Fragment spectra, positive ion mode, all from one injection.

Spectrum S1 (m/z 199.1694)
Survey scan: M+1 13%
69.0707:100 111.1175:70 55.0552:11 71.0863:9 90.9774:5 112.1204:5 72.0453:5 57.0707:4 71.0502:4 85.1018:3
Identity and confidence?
Low-mass fragments fit 111.1175 C8H15+, 71.0863 C5H11+, 69.0707 C5H9+, 55.0552 C4H7+. Elutes at 15.2 min. Collision energy 30.

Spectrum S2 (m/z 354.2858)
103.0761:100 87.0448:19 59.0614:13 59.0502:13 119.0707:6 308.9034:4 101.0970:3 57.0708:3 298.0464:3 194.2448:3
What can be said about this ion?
Low-mass fragments fit 119.0707 C5H11O3+, 103.0761 C5H11O2+, 87.0448 C4H7O2+, 59.0614 C2H7N2+, 59.0502 C3H7O+. Elutes at 15.1 min. Collision energy 30.

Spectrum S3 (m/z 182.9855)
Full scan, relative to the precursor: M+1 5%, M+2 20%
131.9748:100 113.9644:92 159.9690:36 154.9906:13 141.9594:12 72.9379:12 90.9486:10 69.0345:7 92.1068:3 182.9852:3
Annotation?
Likely inorganic or metal-containing ion. Elutes at 15.3 min. Collision energy 30.

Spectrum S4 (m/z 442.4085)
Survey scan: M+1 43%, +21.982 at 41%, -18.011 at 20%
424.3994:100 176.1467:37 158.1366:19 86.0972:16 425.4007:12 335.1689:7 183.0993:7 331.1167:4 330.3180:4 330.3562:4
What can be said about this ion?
Low-mass fragments fit 86.0972 C5H12N+. Elutes at 14.9 min. Collision energy 30.

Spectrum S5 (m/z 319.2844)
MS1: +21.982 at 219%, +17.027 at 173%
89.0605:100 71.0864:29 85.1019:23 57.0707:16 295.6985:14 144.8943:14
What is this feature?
Low-mass fragments fit 89.0605 C4H9O2+, 85.1019 C6H13+, 71.0864 C5H11+, 57.0707 C4H9+. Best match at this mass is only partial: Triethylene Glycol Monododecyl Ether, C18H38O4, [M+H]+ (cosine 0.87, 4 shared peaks). Elutes at 15.0 min. Collision energy 30.

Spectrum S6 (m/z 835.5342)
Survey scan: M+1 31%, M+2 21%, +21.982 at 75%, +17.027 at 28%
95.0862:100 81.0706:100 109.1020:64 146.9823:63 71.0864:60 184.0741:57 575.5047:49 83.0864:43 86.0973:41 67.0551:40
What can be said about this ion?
Low-mass fragments fit 109.1020 C8H13+, 95.0862 C7H11+, 86.0973 C5H12N+, 83.0864 C6H11+, 81.0706 C6H9+, 71.0864 C5H11+, 67.0551 C5H7+. Elutes at 14.9 min. Collision energy 30.

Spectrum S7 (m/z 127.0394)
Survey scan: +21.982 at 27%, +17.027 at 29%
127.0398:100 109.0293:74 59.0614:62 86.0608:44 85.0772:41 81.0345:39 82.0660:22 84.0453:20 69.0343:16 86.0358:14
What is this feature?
Low-mass fragments fit 109.0293 C6H5O2+, 81.0345 C5H5O+, 69.0343 C4H5O+. Elutes at 15.1 min. Collision energy 30.

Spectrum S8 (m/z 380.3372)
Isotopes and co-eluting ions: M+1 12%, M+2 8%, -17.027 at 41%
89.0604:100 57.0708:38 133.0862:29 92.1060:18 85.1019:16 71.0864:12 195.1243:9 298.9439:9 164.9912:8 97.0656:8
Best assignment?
Low-mass fragments fit 97.0656 C6H9O+, 89.0604 C4H9O2+, 85.1019 C6H13+, 71.0864 C5H11+, 57.0708 C4H9+. Elutes at 14.9 min. Collision energy 30.

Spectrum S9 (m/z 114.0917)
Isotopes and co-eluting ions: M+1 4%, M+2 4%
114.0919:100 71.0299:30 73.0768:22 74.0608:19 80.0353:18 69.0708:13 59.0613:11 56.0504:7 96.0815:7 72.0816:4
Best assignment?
Low-mass fragments fit 96.0815 C6H10N+, 74.0608 C3H8NO+, 73.0768 C3H9N2+, 72.0816 C4H10N+, 69.0708 C5H9+, 59.0613 C2H7N2+, 56.0504 C3H6N+. Elutes at 15.1 min. Collision energy 30.

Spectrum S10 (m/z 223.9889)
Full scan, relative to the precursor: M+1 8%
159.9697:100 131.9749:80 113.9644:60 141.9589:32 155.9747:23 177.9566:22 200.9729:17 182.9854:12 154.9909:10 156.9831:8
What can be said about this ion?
Likely inorganic or metal-containing ion. Elutes at 15.0 min. Collision energy 30.

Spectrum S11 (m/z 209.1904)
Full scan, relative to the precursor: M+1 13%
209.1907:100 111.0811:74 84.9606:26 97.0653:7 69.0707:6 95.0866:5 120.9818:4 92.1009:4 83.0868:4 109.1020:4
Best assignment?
Low-mass fragments fit 95.0866 C7H11+, 83.0868 C6H11+, 69.0707 C5H9+. Elutes at 15.0 min. Collision energy 30.

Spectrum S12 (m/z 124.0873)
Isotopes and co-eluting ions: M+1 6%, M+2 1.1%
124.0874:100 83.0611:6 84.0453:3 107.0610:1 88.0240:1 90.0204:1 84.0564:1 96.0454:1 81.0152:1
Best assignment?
Low-mass fragments fit 107.0610 C6H7N2+, 83.0611 C4H7N2+. Elutes at 15.0 min. Collision energy 30.

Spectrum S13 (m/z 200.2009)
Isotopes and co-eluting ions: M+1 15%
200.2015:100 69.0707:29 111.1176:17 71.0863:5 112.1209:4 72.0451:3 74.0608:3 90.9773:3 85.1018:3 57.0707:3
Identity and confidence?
Low-mass fragments fit 111.1176 C8H15+, 85.1018 C6H13+, 74.0608 C3H8NO+, 72.0451 C3H6NO+, 71.0863 C5H11+, 69.0707 C5H9+, 57.0707 C4H9+. Elutes at 15.2 min. Collision energy 30.

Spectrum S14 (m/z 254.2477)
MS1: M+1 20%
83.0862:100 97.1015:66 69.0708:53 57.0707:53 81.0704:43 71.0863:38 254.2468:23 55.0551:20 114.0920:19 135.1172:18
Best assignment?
Low-mass fragments fit 97.1015 C7H13+, 83.0862 C6H11+, 81.0704 C6H9+, 71.0863 C5H11+, 69.0708 C5H9+, 57.0707 C4H9+, 55.0551 C4H7+. Elutes at 15.0 min. Collision energy 30.

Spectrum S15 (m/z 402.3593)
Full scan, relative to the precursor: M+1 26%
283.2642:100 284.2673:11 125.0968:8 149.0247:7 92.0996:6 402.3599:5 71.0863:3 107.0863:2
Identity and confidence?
No confident match or formula. Elutes at 14.9 min. Collision energy 30.

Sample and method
Source: Zea mays
MS platform: Thermo Q Exactive Orbitrap
Method: positive mode
Time: 16 days after pollination
Material: Maize kernel
Treatment: control temperature (normal day / normal night)
Sample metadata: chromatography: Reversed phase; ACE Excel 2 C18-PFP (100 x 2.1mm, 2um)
Project: 2014 Biotron Experiment Metabolites
